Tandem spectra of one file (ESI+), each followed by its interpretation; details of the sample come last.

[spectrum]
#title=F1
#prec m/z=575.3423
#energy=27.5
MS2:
69.0706; I=1000 C5H9+
95.0859; I=842 C7H11+
81.0705; I=781 C6H9+
297.2790; I=614 C19H37O2+
309.2783; I=491 C20H37O2+
85.0291; I=413 C4H5O2+
127.0389; I=349 C6H7O3+
109.1015; I=333 C8H13+
107.0859; I=311 C8H11+
55.0550; I=308 C4H7+
93.0705; I=263 C7H9+
83.0861; I=262 C6H11+
111.1171; I=254 C8H15+
149.1326; I=245 C11H17+
67.0550; I=236 C5H7+
291.2660; I=224
69.0343; I=213 C4H5O+
137.1326; I=211 C10H17+
79.0548; I=197 C6H7+
121.1014; I=195 C9H13+
123.1170; I=182 C9H15+
97.0289; I=181 C5H5O2+
Interpretation: Likely formula C29H50O11 ([M+H]+, ion C29H51O11+). Likely class: Prenol lipids. (p = 0.86).

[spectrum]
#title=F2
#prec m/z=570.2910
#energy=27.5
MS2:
145.1012; I=1000 C11H13+
173.0961; I=802 C12H13O+
105.0703; I=676 C8H9+
231.1379; I=476 C15H19O2+
143.0855; I=472 C11H11+
117.0702; I=466 C9H9+
91.0548; I=436 C7H7+
131.0857; I=375 C10H11+
119.0857; I=341 C9H11+
185.1325; I=336 C14H17+
191.1066; I=305 C12H15O2+
129.0700; I=301 C10H9+
157.1012; I=299 C12H13+
213.1273; I=285 C15H17O+
95.0496; I=264 C6H7O+
203.1430; I=253 C14H19O+
81.0705; I=231 C6H9+
133.1012; I=223 C10H13+
93.0704; I=216 C7H9+
155.0855; I=181 C12H11+
161.0962; I=181 C11H13O+
79.0548; I=170 C6H7+
Interpretation: Tentative composition C28H44NO11+. (p = 0.84).

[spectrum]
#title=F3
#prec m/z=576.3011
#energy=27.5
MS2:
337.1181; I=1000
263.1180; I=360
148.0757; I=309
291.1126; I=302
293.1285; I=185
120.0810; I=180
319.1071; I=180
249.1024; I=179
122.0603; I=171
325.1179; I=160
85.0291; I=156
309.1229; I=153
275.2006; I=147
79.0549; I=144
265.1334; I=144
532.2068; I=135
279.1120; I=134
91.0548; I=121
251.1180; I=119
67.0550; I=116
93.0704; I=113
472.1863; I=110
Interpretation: Small ions: 122.0603 C7H8NO+, 120.0810 C8H10N+, 93.0704 C7H9+, 91.0548 C7H7+, 85.0291 C4H5O2+.

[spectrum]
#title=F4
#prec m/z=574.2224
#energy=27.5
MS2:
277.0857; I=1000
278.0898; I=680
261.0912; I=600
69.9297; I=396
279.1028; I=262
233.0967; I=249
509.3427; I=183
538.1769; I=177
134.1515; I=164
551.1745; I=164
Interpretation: Formula candidates: C22H37N3NaO13+ 0.11.

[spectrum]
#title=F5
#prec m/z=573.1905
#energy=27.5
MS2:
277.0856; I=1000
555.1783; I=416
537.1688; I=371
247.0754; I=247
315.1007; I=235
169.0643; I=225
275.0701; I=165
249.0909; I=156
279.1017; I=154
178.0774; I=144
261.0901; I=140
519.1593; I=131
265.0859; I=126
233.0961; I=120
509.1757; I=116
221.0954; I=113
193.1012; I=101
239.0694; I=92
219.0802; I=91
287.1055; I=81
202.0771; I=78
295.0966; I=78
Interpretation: Losses from the precursor: 3 H2O to 519.1593, CH2O2 + H2O to 509.1757.

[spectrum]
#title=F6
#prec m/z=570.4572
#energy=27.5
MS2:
89.0602; I=1000 C4H9O2+
133.0859; I=629 C6H13O3+
57.0707; I=539 C4H9+
71.0863; I=473 C5H11+
85.1018; I=314 C6H13+
177.1121; I=239 C8H17O4+
371.2273; I=114 C16H35O9+
553.4308; I=98 C29H61O9+
69.0706; I=78 C5H9+
113.1327; I=72 C8H17+
221.1385; I=64 C10H21O5+
99.1171; I=53 C7H15+
87.0448; I=48 C4H7O2+
83.0862; I=45 C6H11+
111.1173; I=45 C8H15+
117.0916; I=42 C6H13O2+
127.1483; I=42 C9H19+
271.2632; I=34
315.2894; I=34
283.1762; I=31
73.0654; I=23
239.1496; I=23
Interpretation: Tentatively CCCCCCCCCCCCCOCCOCCOCCOCCOCCOCCOCCOCCO or a related isomer (C29H60O9, [M+NH4]+). Likely class: Organooxygen compounds. (p = 0.52).
Ranked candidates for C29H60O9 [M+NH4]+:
CCCCCCCCCCCCCOCCOCCOCCOCCOCCOCCOCCOCCO 41%
CC(C)CCCCCCCCCCOCCOCCOCCOCCOCCOCCOCCOCCO 10%
something else 49%

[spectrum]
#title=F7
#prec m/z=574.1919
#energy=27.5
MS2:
163.0389; I=1000 C9H7O3+
137.0597; I=599 C8H9O2+
165.0547; I=497 C9H9O3+
197.0809; I=240 C10H13O4+
135.0442; I=112 C8H7O2+
145.0283; I=85 C9H5O2+
123.0442; I=72 C7H7O2+
117.0337; I=60 C8H5O+
91.0546; I=35
107.0500; I=33
89.0391; I=23
109.0654; I=23
96.9929; I=22
361.9229; I=22
460.2883; I=21
79.0548; I=20
Interpretation: Tentative composition C28H32NO12+. (p = 0.81).

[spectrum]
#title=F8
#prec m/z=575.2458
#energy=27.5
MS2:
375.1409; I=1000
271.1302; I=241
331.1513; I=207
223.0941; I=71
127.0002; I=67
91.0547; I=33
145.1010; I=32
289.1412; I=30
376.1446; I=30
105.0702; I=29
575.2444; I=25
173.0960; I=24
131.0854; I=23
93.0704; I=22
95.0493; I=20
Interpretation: Formula candidates: C28H40NaO11+ 0.38.

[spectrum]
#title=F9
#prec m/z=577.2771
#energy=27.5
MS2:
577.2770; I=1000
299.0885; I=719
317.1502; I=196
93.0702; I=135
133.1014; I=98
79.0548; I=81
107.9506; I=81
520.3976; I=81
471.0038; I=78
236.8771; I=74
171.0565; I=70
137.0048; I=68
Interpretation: Small ions: 133.1014 C10H13+, 93.0702 C7H9+, 79.0548 C6H7+.

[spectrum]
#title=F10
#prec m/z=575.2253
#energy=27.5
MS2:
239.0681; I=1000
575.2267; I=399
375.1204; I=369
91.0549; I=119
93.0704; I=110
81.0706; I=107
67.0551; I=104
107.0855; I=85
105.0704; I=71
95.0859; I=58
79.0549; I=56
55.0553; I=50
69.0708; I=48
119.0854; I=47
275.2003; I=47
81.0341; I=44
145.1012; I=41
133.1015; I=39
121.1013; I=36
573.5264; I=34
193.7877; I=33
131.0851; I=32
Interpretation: Small ions: 107.0855 C8H11+, 105.0704 C8H9+, 95.0859 C7H11+, 93.0704 C7H9+, 91.0549 C7H7+, 79.0549 C6H7+. Formula candidates: C26H40O12P+ 0.24; C31H36NaO9+ 0.16.

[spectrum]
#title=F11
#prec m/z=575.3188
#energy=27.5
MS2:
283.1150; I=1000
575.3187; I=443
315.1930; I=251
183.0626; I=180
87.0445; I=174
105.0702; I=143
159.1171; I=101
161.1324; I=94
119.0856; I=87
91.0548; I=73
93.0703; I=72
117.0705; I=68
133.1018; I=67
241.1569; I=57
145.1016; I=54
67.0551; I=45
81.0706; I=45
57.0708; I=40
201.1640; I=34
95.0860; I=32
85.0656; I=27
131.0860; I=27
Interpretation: Small ions: 161.1324 C12H17+, 159.1171 C12H15+, 145.1016 C11H13+, 133.1018 C10H13+, 119.0856 C9H11+, 117.0705 C9H9+, 105.0702 C8H9+, 93.0703 C7H9+, 91.0548 C7H7+, 87.0445 C4H7O2+. Formula candidates: C30H48NaO9+ 0.30.

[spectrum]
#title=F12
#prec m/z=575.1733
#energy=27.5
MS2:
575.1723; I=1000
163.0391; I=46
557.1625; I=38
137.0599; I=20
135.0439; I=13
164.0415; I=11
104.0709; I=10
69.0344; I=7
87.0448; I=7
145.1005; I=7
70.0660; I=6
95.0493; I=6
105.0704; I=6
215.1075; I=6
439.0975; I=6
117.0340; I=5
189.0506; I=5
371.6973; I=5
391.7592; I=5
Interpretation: Losses from the precursor: H2O to 557.1625. Small ions: 137.0599 C8H9O2+, 105.0704 C8H9+, 104.0709 C4H10NO2+, 95.0493 C6H7O+. Formula candidates: C23H31N2O15+ 0.13.

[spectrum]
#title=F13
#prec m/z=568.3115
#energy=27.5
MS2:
245.1171; I=1000 C15H17O3+
159.0805; I=791 C11H11O+
131.0855; I=698 C10H11+
161.0597; I=690 C10H9O2+
199.1117; I=684 C14H15O+
91.0547; I=645 C7H7+
109.0651; I=605 C7H9O+
145.0648; I=564 C10H9O+
95.0495; I=561 C6H7O+
187.0752; I=472 C12H11O2+
227.1063; I=423 C15H15O2+
105.0701; I=422 C8H9+
217.1223; I=416 C14H17O2+
163.0752; I=400 C10H11O2+
135.0806; I=391 C9H11O+
117.0700; I=390 C9H9+
143.0856; I=382 C11H11+
129.0696; I=379 C10H9+
263.1278; I=323 C15H19O4+
107.0493; I=302 C7H7O+
83.0494; I=296 C5H7O+
157.1010; I=283 C12H13+
Interpretation: Tentative composition C29H46NO10+. (p = 0.90).

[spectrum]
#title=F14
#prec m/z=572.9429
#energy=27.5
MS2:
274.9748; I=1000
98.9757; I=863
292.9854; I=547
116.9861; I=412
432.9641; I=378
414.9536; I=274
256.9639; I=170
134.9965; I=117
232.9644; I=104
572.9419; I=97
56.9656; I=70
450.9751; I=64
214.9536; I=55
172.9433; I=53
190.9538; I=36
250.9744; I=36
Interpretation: Likely inorganic or metal-containing ion. (p = 0.80).

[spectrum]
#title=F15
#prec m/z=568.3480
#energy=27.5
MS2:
173.0958; I=1000 C12H13O+
145.1011; I=660 C11H13+
129.0698; I=549 C10H9+
117.0701; I=545 C9H9+
105.0703; I=542 C8H9+
231.1381; I=491 C15H19O2+
131.0855; I=443 C10H11+
143.0856; I=439 C11H11+
91.0547; I=381 C7H7+
213.1271; I=332 C15H17O+
57.0707; I=296 C4H9+
185.1315; I=251
157.1017; I=238 C12H13+
119.0860; I=229 C9H11+
133.1012; I=195 C10H13+
155.0851; I=173 C12H11+
171.1161; I=173 C13H15+
203.1442; I=171 C14H19O+
76.0223; I=167
191.1073; I=165 C12H15O2+
93.0703; I=158 C7H9+
171.0804; I=156 C12H11O+
Interpretation: Likely formula C30H46O9 ([M+NH4]+, ion C30H50NO9+). Likely class: Prenol lipids. (p = 0.77).

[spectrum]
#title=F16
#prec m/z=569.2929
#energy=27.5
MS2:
569.2929; I=1000 C27H46NaO11+ precursor
471.2177; I=30
457.2021; I=19
407.2408; I=12 C21H36NaO6+
528.3387; I=12
259.0794; I=10 C9H16NaO7+
331.1003; I=9 C12H20NaO9+
487.2151; I=9 C21H36NaO11+
185.0426; I=8 C6H10NaO5+
203.0532; I=6 C6H12NaO6+
85.0290; I=5 C4H5O2+
295.1530; I=5 C14H24NaO5+
Interpretation: Likely formula C27H46O11 ([M+Na]+, ion C27H46NaO11+). (p = 0.88).

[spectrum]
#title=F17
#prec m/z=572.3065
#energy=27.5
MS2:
145.1011; I=1000 C11H13+
173.0961; I=912 C12H13O+
105.0702; I=815 C8H9+
143.0855; I=603 C11H11+
117.0701; I=581 C9H9+
91.0548; I=504 C7H7+
231.1377; I=501 C15H19O2+
131.0856; I=479 C10H11+
95.0496; I=388 C6H7O+
157.1012; I=380 C12H13+
213.1275; I=363 C15H17O+
129.0699; I=361 C10H9+
185.1325; I=353 C14H17+
191.1066; I=345 C12H15O2+
119.0857; I=342 C9H11+
133.1011; I=299 C10H13+
203.1431; I=292 C14H19O+
81.0706; I=258 C6H9+
161.0960; I=238 C11H13O+
93.0704; I=235 C7H9+
155.0856; I=224 C12H11+
128.0622; I=188 C10H8+•
Interpretation: Tentative composition C28H46NO11+. (p = 0.84).

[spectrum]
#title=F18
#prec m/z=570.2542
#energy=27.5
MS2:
177.0910; I=1000 C11H13O2+
193.0858; I=475 C11H13O3+
221.1168; I=175 C13H17O3+
361.1633; I=163
167.0706; I=119 C9H11O3+
161.0597; I=98 C10H9O2+
133.0649; I=86 C9H9O+
181.0859; I=75 C10H13O3+
151.0754; I=72 C9H11O2+
105.0702; I=68 C8H9+
189.0902; I=40
343.1528; I=39
195.1024; I=36
107.0496; I=34
91.0545; I=31
137.0595; I=31
175.0759; I=31
95.0501; I=30
285.1119; I=29
131.0491; I=23
115.0546; I=21
117.0702; I=21
Interpretation: Tentatively COc1cc(C2Oc3c(OC)cc(CCCO)cc3C2COC2OC(CO)C(O)C(O)C2O)cc(OC)c1O or a related isomer (C27H36O12, [M+NH4]+). Likely class: 2-arylbenzofuran flavonoids. (p = 0.52).
Ranked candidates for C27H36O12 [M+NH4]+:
COc1cc(C2Oc3c(OC)cc(CCCO)cc3C2COC2OC(CO)C(O)C(O)C2O)cc(OC)c1O 25%
something else 75%

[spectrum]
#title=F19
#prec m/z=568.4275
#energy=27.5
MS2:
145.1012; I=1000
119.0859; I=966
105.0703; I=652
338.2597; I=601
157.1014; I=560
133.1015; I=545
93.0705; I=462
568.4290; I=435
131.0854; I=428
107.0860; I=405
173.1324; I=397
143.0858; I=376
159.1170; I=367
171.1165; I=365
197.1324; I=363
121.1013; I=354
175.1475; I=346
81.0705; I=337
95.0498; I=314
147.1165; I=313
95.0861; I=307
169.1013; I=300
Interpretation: Small ions: 173.1324 C13H17+, 171.1165 C13H15+, 169.1013 C13H13+, 159.1170 C12H15+, 157.1014 C12H13+, 147.1165 C11H15+, 145.1012 C11H13+, 143.0858 C11H11+, 133.1015 C10H13+, 131.0854 C10H11+, 121.1013 C9H13+, 119.0859 C9H11+, 107.0860 C8H11+, 105.0703 C8H9+, 95.0861 C7H11+, 95.0498 C6H7O+, 93.0705 C7H9+, 81.0705 C6H9+.

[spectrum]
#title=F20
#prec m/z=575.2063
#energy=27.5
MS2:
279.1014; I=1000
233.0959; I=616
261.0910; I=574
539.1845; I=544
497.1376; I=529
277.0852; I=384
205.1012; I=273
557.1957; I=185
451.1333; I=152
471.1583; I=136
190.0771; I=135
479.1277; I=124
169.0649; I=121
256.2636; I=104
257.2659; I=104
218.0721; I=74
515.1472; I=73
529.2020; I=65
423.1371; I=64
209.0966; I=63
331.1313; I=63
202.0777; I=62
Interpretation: Losses from the precursor: H2O to 557.1957. Formula candidates: C28H35N2O9S+ 0.26.

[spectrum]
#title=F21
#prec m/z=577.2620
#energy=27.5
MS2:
375.1412; I=1000 C18H24NaO7+
271.1302; I=209 C15H20NaO3+
331.1513; I=207 C17H24NaO5+
127.0003; I=57 C3H4NaO4+
225.1094; I=54 C10H18NaO4+
376.1428; I=40
289.1416; I=33
105.0701; I=31
577.2620; I=30 C28H42NaO11+ precursor
145.1014; I=28
91.0548; I=26
95.0495; I=25
93.0704; I=21
173.0962; I=21
117.0701; I=20
131.0856; I=20
Interpretation: Tentative composition C28H42NaO11+. (p = 0.81).

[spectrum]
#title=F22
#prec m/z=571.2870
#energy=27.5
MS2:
371.1826; I=1000 C20H28NaO5+
223.0940; I=252 C10H16NaO4+
271.1302; I=180 C15H20NaO3+
372.1864; I=45
571.2884; I=42 C30H44NaO9+ precursor
105.0701; I=39
173.0962; I=36
91.0547; I=33
145.1012; I=31
131.0859; I=29
117.0701; I=27
83.0496; I=26
129.0698; I=26
133.0651; I=23
143.0854; I=23
123.0422; I=22
Interpretation: Tentative composition C30H44NaO9+. (p = 0.63).
Ranked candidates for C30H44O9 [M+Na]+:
C=C(C(CC1OC1(C)C)OC(=O)C(C)=CC)C1CC(OC(=O)C(C)=CC)C(C)(O)C(OC(=O)C(C)=CC)C1O 15%
something else 85%
